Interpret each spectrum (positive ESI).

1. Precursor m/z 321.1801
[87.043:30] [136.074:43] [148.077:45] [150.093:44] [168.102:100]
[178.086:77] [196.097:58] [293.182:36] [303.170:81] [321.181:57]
Composition C17H25N2O4+; not identified further. A better scan would help confirm this. tR 2.7 min.

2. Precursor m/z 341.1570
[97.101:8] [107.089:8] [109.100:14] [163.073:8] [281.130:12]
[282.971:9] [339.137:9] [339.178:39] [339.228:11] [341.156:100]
Small ions: 109.100 C8H13+, 97.101 C7H13+. tR 2.7 min.

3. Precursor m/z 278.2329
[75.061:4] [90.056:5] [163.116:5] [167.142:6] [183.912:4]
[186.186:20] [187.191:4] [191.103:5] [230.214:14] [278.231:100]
No annotation. tR 2.7 min.

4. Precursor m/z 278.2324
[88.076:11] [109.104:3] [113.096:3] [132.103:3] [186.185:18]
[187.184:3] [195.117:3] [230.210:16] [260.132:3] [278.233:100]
Ion formula probably C14H32NO4+. (p = 0.60). tR 2.7 min.
Peak formulas, by exact mass: 88.076 C4H10NO+ (C10H22O3 lost); 113.096 C7H13O+ (C7H19NO3 lost); 186.185 C11H24NO+ (C3H8O3 lost); 230.210 C13H28NO2+ (CH4O2 lost); 278.233 C14H32NO4+ precursor

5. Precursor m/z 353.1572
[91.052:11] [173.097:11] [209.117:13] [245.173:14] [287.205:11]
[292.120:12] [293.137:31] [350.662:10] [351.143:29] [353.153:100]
Losses from the precursor: C2H4O2 to 293.137. tR 2.8 min.

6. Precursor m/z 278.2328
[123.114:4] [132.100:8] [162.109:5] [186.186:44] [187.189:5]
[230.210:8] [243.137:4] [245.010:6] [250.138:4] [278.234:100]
No annotation. tR 2.8 min.

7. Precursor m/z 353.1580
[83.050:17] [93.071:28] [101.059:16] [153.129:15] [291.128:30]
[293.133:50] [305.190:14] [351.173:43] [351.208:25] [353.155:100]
Ion formula probably C16H26NaO7+. A better scan would help confirm this. tR 2.8 min.

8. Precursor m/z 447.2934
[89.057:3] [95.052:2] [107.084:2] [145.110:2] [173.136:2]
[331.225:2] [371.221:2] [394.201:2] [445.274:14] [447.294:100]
No annotation. tR 2.8 min.

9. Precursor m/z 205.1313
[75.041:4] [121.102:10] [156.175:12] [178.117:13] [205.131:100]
Composition C10H18N2NaO+; not identified further. A better scan would help confirm this. tR 2.8 min.

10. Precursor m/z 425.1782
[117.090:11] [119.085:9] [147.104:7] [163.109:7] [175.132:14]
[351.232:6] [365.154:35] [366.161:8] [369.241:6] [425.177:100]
Ion formula probably C19H30NaO9+. tR 2.8 min.

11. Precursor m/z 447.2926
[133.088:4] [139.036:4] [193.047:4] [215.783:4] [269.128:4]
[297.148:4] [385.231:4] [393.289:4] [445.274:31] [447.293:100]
Unassigned. tR 2.8 min.

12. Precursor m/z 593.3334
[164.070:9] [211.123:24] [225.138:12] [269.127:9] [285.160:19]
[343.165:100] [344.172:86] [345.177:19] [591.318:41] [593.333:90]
C33H45N4O6+; most likely C33H44N4O6 as [M+H]+. No structure assigned. Class: Tetrapyrroles and derivatives. (p = 0.83). tR 2.8 min.
Peak formulas, by exact mass: 164.070 C9H10NO2+; 211.123 C14H15N2+; 225.138 C15H17N2+; 269.127 C16H17N2O2+; 285.160 C17H21N2O2+; 343.165 C19H23N2O4+; 344.172 C19H24N2O4+•; 593.333 C33H45N4O6+ precursor
Candidates for C33H44N4O6 [M+H]+, with the chance of each: CCC1=C(C)C(=O)NC1CC1=NC(=Cc2[nH]c(CC3NC(=O)C(CC)C3C)c(C)c2CCC(=O)O)C(CCC(=O)O)=C1C (in silico) (0.12); CCC=C(C)C(Cc1[nH]c(C=C2N=C(CC3NC(=O)C(C)=C3CC)C(C)=C2CCC(=O)O)c(CCC(=O)O)c1C)NC=O (0.04); other (0.84)

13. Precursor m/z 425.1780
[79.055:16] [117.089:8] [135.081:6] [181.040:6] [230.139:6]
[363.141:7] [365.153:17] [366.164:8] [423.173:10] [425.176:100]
Small ions: 135.081 C9H11O+, 79.055 C6H7+. tR 2.8 min.

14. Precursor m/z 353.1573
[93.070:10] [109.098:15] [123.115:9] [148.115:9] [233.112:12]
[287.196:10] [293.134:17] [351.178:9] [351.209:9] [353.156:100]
Ion formula probably C16H26NaO7+. tR 2.8 min.

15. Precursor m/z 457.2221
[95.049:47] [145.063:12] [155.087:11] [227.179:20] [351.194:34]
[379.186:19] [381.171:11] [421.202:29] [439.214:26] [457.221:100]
Small ions: 95.049 C6H7O+. tR 2.8 min.

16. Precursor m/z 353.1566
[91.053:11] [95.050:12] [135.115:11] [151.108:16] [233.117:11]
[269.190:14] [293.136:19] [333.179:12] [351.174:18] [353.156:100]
Ion formula probably C16H26NaO7+. tR 2.8 min.

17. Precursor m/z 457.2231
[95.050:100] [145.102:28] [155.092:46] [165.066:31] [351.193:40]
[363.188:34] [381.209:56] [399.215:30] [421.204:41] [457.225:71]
Small ions: 155.092 C6H11N4O+. tR 2.9 min.

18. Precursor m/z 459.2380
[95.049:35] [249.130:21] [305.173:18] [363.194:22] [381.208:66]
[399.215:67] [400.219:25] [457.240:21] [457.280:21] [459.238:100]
C26H35O7+; most likely C26H34O7 as [M+H]+. No structure assigned. tR 2.9 min.

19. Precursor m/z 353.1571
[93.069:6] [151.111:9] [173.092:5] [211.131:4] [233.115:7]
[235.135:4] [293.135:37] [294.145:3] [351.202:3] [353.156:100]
C16H26NaO7+; most likely C16H26O7 as [M+Na]+. No structure assigned. (p = 0.77). tR 2.9 min.
Peak formulas, by exact mass: 93.069 C7H9+; 151.111 C10H15O+; 173.092 C10H14NaO+ (C6H12O6 lost); 211.131 C10H20NaO3+ (C6H6O4 lost); 233.115 C12H18NaO3+ (C4H8O4 lost); 293.135 C14H22NaO5+ (C2H4O2 lost); 353.156 C16H26NaO7+ precursor

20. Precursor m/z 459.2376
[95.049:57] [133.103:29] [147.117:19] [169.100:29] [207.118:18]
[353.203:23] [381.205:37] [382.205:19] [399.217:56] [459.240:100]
Losses from the precursor: C2H4O2 to 399.217. Small ions: 169.100 C13H13+, 147.117 C11H15+, 95.049 C6H7O+. tR 2.9 min.

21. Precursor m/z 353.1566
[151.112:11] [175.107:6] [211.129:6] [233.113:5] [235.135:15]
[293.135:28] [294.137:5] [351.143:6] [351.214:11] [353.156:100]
Ion formula probably C16H26NaO7+. tR 2.9 min.

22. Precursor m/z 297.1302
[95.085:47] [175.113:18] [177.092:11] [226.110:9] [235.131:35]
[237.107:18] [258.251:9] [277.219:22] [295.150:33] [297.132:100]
Ion formula probably C13H22NaO6+. tR 2.9 min.

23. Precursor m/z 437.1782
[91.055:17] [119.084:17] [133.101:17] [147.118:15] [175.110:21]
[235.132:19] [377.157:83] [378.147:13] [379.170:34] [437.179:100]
Ion formula probably C20H30NaO9+. (p = 0.86). tR 2.9 min.
Peak formulas, by exact mass: 91.055 C7H7+; 133.101 C10H13+; 175.110 C10H16NaO+; 235.132 C14H19O3+; 377.157 C18H26NaO7+ (C2H4O2 lost); 437.179 C20H30NaO9+ precursor

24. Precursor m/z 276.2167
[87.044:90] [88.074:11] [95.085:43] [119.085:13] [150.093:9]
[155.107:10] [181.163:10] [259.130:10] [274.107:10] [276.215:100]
Ion formula probably C14H30NO4+. (p = 0.78). tR 2.9 min.
Peak formulas, by exact mass: 87.044 C4H7O2+ (C10H23NO2 lost); 95.085 C7H11+ (C7H19NO4 lost); 119.085 C9H11+ (C5H19NO4 lost); 276.215 C14H30NO4+ precursor

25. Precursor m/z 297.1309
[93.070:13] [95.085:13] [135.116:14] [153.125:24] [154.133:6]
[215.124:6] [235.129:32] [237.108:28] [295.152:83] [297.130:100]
C13H22NaO6+; most likely C13H22O6 as [M+Na]+. No structure assigned. Class: Carboxylic acids and derivatives. (p = 0.93). tR 2.9 min.
Peak formulas, by exact mass: 93.070 C7H9+; 95.085 C7H11+; 153.125 C8H18NaO+ (C5H4O5 lost); 215.124 C9H20NaO4+ (C4H2O2 lost); 235.129 C12H20NaO3+ (CH2O3 lost); 237.108 C11H18NaO4+ (C2H4O2 lost); 297.130 C13H22NaO6+ precursor
Candidates for C13H22O6 [M+Na]+, with the chance of each: 2,2-bis(acetyloxymethyl)pentyl acetate, CCCC(COC(C)=O)(COC(C)=O)COC(C)=O (0.19); (3,5-diacetyloxy-2,4-dimethylpentyl) acetate, CC(=O)OCC(C)C(OC(C)=O)C(C)COC(C)=O (0.08); other (0.73)

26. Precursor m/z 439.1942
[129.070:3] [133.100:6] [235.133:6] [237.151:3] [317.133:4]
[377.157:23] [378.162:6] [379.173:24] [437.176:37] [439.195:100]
Ion formula probably C20H32NaO9+. A better scan would help confirm this. (p = 0.80). tR 2.9 min.
Peak formulas, by exact mass: 129.070 C10H9+; 133.100 C10H13+; 235.133 C14H19O3+; 379.173 C18H28NaO7+ (C2H4O2 lost); 439.195 C20H32NaO9+ precursor

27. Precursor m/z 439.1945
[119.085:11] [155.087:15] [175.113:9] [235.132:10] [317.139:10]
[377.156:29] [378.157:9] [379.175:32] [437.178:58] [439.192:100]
Ion formula probably C20H32NaO9+. A better scan would help confirm this. tR 3.0 min.

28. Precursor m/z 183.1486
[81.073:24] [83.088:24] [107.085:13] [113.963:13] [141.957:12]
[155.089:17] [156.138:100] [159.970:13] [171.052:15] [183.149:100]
Composition C10H19N2O+; not identified further. A better scan would help confirm this. tR 3.0 min.

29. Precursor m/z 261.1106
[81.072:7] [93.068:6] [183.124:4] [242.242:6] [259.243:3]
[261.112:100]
Composition C15H17O4+; not identified further. A better scan would help confirm this. tR 3.0 min.

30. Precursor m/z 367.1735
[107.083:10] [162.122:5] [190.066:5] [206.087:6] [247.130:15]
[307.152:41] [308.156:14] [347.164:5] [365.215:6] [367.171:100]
Ion formula probably C17H28NaO7+. A better scan would help confirm this. (p = 0.80). tR 3.0 min.
Peak formulas, by exact mass: 247.130 C13H20NaO3+ (C4H8O4 lost); 307.152 C17H23O5+ (H5NaO2 lost); 367.171 C17H28NaO7+ precursor

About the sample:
Species: Homo sapiens
Mass spectrometer: maXis
Preparation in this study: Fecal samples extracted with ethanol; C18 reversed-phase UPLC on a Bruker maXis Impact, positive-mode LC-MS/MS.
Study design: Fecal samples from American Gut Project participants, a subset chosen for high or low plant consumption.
Run details: extract: ethanol; method: C18 RP-UPLC, Bruker maXis Impact, positive mode; material: feces
Title: AGP high/low plant consumption subset
MassIVE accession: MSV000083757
